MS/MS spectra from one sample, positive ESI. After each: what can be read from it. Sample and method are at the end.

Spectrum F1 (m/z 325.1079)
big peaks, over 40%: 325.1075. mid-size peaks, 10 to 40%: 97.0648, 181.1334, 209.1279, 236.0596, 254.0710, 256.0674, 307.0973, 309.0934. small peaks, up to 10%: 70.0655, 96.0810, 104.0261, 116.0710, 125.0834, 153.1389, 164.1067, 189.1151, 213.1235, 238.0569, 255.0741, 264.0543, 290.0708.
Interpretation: Precursor loses H2O to 307.0973, H2O + NH3 to 290.0708. Low-mass fragments fit 153.1389 C9H17N2+, 116.0710 C5H10NO2+, 97.0648 C6H9O+, 96.0810 C6H10N+, 70.0655 C4H8N+. No formula scored well. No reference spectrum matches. It comes off at 152 s.

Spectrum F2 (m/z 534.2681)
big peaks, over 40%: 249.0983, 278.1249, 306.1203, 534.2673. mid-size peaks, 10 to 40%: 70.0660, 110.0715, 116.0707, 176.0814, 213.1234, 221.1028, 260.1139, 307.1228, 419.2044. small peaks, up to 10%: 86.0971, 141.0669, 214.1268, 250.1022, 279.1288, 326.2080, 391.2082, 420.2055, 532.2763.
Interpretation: Ion C24H36N7O7+, likely [M+H]+ of C24H35N7O7; structure open. It comes off at 175 s.
Peak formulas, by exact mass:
  m/z 70.0660 C4H8N+
  m/z 86.0971 C5H12N+
  m/z 110.0715 C5H8N3+
  m/z 116.0707 C5H10NO2+
  m/z 176.0814 C9H10N3O+
  m/z 213.1234 C10H17N2O3+
  m/z 249.0983 C11H13N4O3+
  m/z 278.1249 C12H16N5O3+
  m/z 306.1203 C13H16N5O4+
  m/z 391.2082 C18H27N6O4+
  m/z 419.2044 C19H27N6O5+
  m/z 534.2673 C24H36N7O7+ (precursor)
Ranked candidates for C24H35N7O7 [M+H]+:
  CC(C)CC(NC(=O)CNC(=O)C(Cc1cnc[nH]1)NC(=O)C1CCC(=O)N1)C(=O)N1CCCC1C(=O)O (in silico) (0.08)
  CCC(C)C(NC(=O)CNC(=O)C(Cc1cnc[nH]1)NC(=O)C1CCC(=O)N1)C(=O)N1CCCC1C(=O)O (in silico) (0.05)
  not listed (0.87)

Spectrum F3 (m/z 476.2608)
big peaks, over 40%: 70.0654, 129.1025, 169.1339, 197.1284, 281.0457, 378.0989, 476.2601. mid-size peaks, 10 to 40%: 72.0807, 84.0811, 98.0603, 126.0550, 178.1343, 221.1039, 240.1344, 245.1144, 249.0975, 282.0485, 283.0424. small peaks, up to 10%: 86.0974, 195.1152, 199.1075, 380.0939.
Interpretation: Low-mass fragments fit 169.1339 C9H17N2O+, 129.1025 C6H13N2O+, 126.0550 C6H8NO2+, 98.0603 C5H8NO+, 84.0811 C5H10N+, 72.0807 C4H10N+, 70.0654 C4H8N+. No formula scored well. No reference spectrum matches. It comes off at 188 s.

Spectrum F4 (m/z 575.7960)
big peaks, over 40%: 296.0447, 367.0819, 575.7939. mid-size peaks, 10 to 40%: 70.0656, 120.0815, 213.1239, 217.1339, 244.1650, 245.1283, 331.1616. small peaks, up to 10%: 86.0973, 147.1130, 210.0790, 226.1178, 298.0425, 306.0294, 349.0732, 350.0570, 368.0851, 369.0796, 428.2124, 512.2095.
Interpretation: Low-mass fragments fit 147.1130 C6H15N2O2+, 70.0656 C4H8N+. No formula scored well. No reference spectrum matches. It comes off at 194 s.

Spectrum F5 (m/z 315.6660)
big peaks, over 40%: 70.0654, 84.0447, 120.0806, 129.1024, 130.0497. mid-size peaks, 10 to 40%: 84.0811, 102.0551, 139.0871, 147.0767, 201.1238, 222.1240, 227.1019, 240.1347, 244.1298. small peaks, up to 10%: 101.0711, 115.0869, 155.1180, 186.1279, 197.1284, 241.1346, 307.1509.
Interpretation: Low-mass fragments fit 115.0869 C5H11N2O+, 102.0551 C4H8NO2+, 101.0711 C4H9N2O+, 84.0811 C5H10N+, 84.0447 C4H6NO+, 70.0654 C4H8N+. No formula scored well. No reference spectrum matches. It comes off at 195 s.

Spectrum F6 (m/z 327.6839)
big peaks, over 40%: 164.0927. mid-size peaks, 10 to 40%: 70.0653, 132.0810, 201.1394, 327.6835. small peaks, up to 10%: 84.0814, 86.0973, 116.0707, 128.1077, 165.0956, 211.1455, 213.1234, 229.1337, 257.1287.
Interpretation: Low-mass fragments fit 116.0707 C5H10NO2+, 84.0814 C5H10N+, 70.0653 C4H8N+. No formula scored well. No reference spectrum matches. It comes off at 199 s.

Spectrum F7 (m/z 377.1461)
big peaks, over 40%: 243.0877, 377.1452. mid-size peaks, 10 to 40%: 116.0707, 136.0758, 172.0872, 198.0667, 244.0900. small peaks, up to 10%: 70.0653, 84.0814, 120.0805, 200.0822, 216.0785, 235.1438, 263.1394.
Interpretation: Likely Riboflavin, Cc1cc2nc3c(=O)[nH]c(=O)nc-3n(CC(O)C(O)C(O)CO)c2cc1C (C17H20N4O6, [M+H]+). Class: Pteridines and derivatives. It comes off at 205 s.
Peak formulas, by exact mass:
  m/z 70.0653 C4H8N+
  m/z 84.0814 C5H10N+
  m/z 116.0707 C5H10NO2+
  m/z 120.0805 C8H10N+
  m/z 136.0758 C8H10NO+
  m/z 172.0872 C10H10N3+
  m/z 198.0667 C11H8N3O+
  m/z 200.0822 C11H10N3O+
  m/z 216.0785 C13H12O3+•
  m/z 235.1438 C13H19N2O2+
  m/z 243.0877 C12H11N4O2+ from *n1c2nc(=O)[nH]c(=O)c-2nc2cc(C)c(C)cc21
  m/z 263.1394 C14H19N2O3+
  m/z 377.1452 C17H21N4O6+ (precursor)
Ranked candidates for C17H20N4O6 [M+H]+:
  Riboflavin, Cc1cc2nc3c(=O)[nH]c(=O)nc-3n(CC(O)C(O)C(O)CO)c2cc1C (0.71)
  Cc1cc2nc3[nH]c(=O)n(CC(O)C(O)C(O)CO)c(=O)c3nc2cc1C (0.10)
  Cc1cccc2c1nc1c(=O)n(C)c(=O)nc-1n2CC(O)C(O)C(O)CO (0.05)
  Cc1cc2nc(-c3nnco3)c(=O)n(CC(O)C(O)C(O)CO)c2cc1C (0.04)
  not listed (0.10)

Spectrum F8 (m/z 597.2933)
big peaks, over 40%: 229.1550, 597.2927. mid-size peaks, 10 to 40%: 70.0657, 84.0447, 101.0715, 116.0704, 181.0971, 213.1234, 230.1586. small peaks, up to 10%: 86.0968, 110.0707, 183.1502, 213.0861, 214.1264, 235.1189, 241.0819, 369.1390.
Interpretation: Low-mass fragments fit 116.0704 C5H10NO2+, 110.0707 C5H8N3+, 101.0715 C4H9N2O+, 86.0968 C5H12N+, 84.0447 C4H6NO+, 70.0657 C4H8N+. No formula scored well. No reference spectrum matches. It comes off at 208 s.

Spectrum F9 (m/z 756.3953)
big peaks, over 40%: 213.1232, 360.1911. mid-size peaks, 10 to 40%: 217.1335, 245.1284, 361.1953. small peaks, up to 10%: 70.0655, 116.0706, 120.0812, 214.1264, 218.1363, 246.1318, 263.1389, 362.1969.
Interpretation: Best ion formula, uncertain: C37H54N7O10+. Class: Polypeptides. It comes off at 212 s.
Peak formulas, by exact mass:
  m/z 70.0655 C4H8N+
  m/z 116.0706 C5H10NO2+
  m/z 120.0812 C8H10N+
  m/z 213.1232 C10H17N2O3+
  m/z 217.1335 C13H17N2O+
  m/z 245.1284 C14H17N2O2+
  m/z 360.1911 C19H26N3O4+

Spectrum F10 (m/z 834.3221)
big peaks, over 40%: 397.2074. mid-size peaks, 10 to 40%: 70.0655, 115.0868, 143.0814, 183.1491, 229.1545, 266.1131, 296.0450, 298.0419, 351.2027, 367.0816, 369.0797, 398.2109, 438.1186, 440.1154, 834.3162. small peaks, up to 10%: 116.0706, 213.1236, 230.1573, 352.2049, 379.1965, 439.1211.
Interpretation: Low-mass fragments fit 143.0814 C6H11N2O2+, 116.0706 C5H10NO2+, 115.0868 C5H11N2O+, 70.0655 C4H8N+. No formula scored well. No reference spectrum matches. It comes off at 212 s.

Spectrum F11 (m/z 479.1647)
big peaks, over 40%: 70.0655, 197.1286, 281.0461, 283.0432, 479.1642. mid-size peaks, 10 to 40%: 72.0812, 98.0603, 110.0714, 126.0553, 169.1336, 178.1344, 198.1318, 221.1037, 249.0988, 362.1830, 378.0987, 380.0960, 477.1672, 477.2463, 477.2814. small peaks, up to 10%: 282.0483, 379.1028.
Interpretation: Low-mass fragments fit 169.1336 C9H17N2O+, 126.0553 C6H8NO2+, 110.0714 C5H8N3+, 98.0603 C5H8NO+, 72.0812 C4H10N+, 70.0655 C4H8N+. No formula scored well. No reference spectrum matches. It comes off at 213 s.

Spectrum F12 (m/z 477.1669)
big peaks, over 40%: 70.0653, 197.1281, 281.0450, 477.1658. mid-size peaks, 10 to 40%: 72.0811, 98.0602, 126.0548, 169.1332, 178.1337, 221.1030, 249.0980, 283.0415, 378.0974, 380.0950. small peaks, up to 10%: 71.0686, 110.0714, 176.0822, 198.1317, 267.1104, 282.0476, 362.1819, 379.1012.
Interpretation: Low-mass fragments fit 126.0548 C6H8NO2+, 98.0602 C5H8NO+, 72.0811 C4H10N+, 70.0653 C4H8N+. No formula scored well. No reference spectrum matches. It comes off at 215 s.

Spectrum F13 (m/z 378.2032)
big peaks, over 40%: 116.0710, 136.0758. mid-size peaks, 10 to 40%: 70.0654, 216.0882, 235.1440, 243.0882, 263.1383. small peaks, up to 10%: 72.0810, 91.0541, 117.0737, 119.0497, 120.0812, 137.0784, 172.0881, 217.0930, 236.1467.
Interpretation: [M+H]+ of C19H27N3O5; a weak lead is Tyr-Val-Pro, CC(C)C(NC(=O)C(N)Cc1ccc(O)cc1)C(=O)N1CCCC1C(=O)O or something close to it. Class: Carboxylic acids and derivatives. It comes off at 219 s.
Peak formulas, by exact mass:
  m/z 70.0654 C4H8N+
  m/z 72.0810 C4H10N+
  m/z 91.0541 C7H7+
  m/z 116.0710 C5H10NO2+
  m/z 120.0812 C8H10N+
  m/z 136.0758 C8H10NO+
  m/z 235.1440 C13H19N2O2+
  m/z 243.0882 C14H13NO3+•
  m/z 263.1383 C14H19N2O3+
Ranked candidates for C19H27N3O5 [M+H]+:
  Val-Tyr-Pro, CC(C)C(N)C(=O)NC(Cc1ccc(O)cc1)C(=O)N1CCCC1C(=O)O (0.27)
  Tyr-Val-Pro, CC(C)C(NC(=O)C(N)Cc1ccc(O)cc1)C(=O)N1CCCC1C(=O)O (0.20)
  not listed (0.53)

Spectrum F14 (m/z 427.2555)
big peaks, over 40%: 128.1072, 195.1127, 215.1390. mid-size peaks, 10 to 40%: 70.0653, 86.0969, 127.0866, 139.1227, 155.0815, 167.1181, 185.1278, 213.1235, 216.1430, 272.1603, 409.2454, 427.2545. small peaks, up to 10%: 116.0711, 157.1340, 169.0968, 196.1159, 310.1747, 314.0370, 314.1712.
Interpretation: Ion C20H35N4O6+, likely [M+H]+ of C20H34N4O6; structure open. It comes off at 221 s.
Peak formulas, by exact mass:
  m/z 70.0653 C4H8N+
  m/z 86.0969 C5H12N+
  m/z 116.0711 C5H10NO2+
  m/z 127.0866 C6H11N2O+
  m/z 128.1072 C7H14NO+
  m/z 139.1227 C8H15N2+
  m/z 155.0815 C7H11N2O2+
  m/z 157.1340 C8H17N2O+
  m/z 167.1181 C9H15N2O+
  m/z 169.0968 C8H13N2O2+
  m/z 185.1278 C9H17N2O2+
  m/z 195.1127 C10H15N2O2+
  m/z 213.1235 C10H17N2O3+
  m/z 215.1390 C10H19N2O3+
  m/z 272.1603 C12H22N3O4+
  m/z 314.1712 C14H24N3O5+
  m/z 409.2454 C20H33N4O5+
  m/z 427.2545 C20H35N4O6+ (precursor)
Ranked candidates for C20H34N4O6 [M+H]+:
  CC(=O)NC(CC(C)C)C(=O)NCC(=O)N1CCCC1C(=O)NC(C(=O)O)C(C)C (in silico) (0.12)
  not listed (0.88)

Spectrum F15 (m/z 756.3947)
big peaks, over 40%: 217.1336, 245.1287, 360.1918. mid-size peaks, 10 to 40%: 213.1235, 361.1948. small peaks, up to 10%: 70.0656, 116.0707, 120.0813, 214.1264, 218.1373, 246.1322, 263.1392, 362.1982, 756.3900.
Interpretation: Best ion formula, uncertain: C37H54N7O10+. Class: Polypeptides. It comes off at 235 s.
Peak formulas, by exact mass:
  m/z 70.0656 C4H8N+
  m/z 116.0707 C5H10NO2+
  m/z 120.0813 C8H10N+
  m/z 213.1235 C10H17N2O3+
  m/z 217.1336 C13H17N2O+
  m/z 245.1287 C14H17N2O2+
  m/z 263.1392 C14H19N2O3+
  m/z 756.3900 C37H54N7O10+ (precursor)

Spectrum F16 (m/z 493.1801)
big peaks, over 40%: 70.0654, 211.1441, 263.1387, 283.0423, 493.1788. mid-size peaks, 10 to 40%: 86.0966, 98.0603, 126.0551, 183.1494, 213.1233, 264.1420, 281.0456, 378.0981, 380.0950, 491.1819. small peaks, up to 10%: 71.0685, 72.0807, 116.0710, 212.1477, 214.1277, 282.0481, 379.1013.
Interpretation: Low-mass fragments fit 126.0551 C6H8NO2+, 116.0710 C5H10NO2+, 98.0603 C5H8NO+, 86.0966 C5H12N+, 72.0807 C4H10N+, 70.0654 C4H8N+. No formula scored well. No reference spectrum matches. It comes off at 241 s.

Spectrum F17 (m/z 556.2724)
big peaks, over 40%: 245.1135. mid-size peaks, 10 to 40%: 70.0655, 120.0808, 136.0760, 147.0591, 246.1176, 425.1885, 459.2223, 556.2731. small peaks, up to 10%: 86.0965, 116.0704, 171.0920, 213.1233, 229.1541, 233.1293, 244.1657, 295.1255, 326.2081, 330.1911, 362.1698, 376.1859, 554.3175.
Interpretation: Ion C26H39N5NaO7+, likely [M+Na]+ of C26H39N5O7; structure open. Another ion of the same compound would help confirm this. It comes off at 244 s.
Peak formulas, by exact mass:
  m/z 70.0655 C4H8N+
  m/z 120.0808 C8H10N+
  m/z 136.0760 C8H10NO+
  m/z 213.1233 C10H17N2O3+
  m/z 229.1541 C11H21N2O3+
  m/z 244.1657 C11H22N3O3+
  m/z 245.1135 C10H17N2O5+
  m/z 425.1885 C16H28N5NaO7+•
  m/z 556.2731 C26H39N5NaO7+ (precursor)

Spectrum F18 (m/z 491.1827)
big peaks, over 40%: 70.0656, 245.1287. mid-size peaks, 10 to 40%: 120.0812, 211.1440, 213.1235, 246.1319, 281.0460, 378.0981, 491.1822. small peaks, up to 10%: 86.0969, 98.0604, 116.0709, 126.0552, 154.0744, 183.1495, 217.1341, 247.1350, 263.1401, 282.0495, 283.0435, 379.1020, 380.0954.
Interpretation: Low-mass fragments fit 120.0812 C8H10N+, 98.0604 C5H8NO+, 86.0969 C5H12N+, 70.0656 C4H8N+. No formula scored well. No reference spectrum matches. It comes off at 246 s.

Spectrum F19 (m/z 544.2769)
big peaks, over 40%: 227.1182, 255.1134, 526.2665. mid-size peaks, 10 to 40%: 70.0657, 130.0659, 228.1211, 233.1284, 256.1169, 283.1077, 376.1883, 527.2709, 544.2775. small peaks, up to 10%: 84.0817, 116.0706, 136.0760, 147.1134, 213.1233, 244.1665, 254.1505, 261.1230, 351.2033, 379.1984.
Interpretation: Precursor loses H2O to 526.2665. Low-mass fragments fit 116.0706 C5H10NO2+, 70.0657 C4H8N+. No formula scored well. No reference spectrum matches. It comes off at 248 s.

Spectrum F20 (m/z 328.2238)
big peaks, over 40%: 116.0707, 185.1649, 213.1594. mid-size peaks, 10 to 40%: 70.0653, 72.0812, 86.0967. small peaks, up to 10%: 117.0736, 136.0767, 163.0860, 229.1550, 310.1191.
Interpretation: [M+H]+ of C16H29N3O4; a weak lead is Leu-Val-Pro, CC(C)CC(N)C(=O)NC(C(=O)N1CCCC1C(=O)O)C(C)C or something close to it. Class: Carboxylic acids and derivatives. It comes off at 252 s.
Peak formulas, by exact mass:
  m/z 70.0653 C4H8N+
  m/z 72.0812 C4H10N+
  m/z 86.0967 C5H12N+
  m/z 116.0707 C5H10NO2+
  m/z 136.0767 C8H10NO+
  m/z 163.0860 C9H11N2O+
  m/z 185.1649 C10H21N2O+
  m/z 213.1594 C11H21N2O2+
  m/z 229.1550 C11H21N2O3+
Ranked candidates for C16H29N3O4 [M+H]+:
  Ile-Val-Pro, CCC(C)C(N)C(=O)NC(C(=O)N1CCCC1C(=O)O)C(C)C (0.10)
  Val-Ile-Pro, CCC(C)C(NC(=O)C(N)C(C)C)C(=O)N1CCCC1C(=O)O (0.08)
  Leu-Val-Pro, CC(C)CC(N)C(=O)NC(C(=O)N1CCCC1C(=O)O)C(C)C (0.06)
  Val-Leu-Pro, CC(C)CC(NC(=O)C(N)C(C)C)C(=O)N1CCCC1C(=O)O (0.04)
  not listed (0.72)

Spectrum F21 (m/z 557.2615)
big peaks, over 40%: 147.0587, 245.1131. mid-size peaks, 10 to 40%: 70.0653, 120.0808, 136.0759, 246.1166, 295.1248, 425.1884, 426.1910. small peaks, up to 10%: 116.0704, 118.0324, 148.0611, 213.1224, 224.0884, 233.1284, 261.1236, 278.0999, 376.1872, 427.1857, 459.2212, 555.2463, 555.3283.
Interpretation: Low-mass fragments fit 136.0759 C8H10NO+, 120.0808 C8H10N+, 116.0704 C5H10NO2+, 70.0653 C4H8N+. No formula scored well. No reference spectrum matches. It comes off at 252 s.

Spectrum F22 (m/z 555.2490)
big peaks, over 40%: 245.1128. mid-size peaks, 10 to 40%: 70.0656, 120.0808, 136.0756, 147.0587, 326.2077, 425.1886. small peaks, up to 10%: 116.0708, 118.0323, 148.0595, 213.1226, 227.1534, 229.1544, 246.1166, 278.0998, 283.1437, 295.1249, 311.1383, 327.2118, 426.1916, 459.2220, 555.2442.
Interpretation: Low-mass fragments fit 136.0756 C8H10NO+, 120.0808 C8H10N+, 70.0656 C4H8N+. Ranked ion formulas (unconfirmed): C25H39N4O8S+ 0.12. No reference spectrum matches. It comes off at 253 s.

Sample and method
Species: Burkholderia
Instrument: impact
Medium: LB
Extract: solid-phase extraction
Strain: Burkholderia multivorans CF-1
Time: 48 h
Study: Burkholderia trimethoprim LB
Keywords: Burkholderia, Trimethoprim
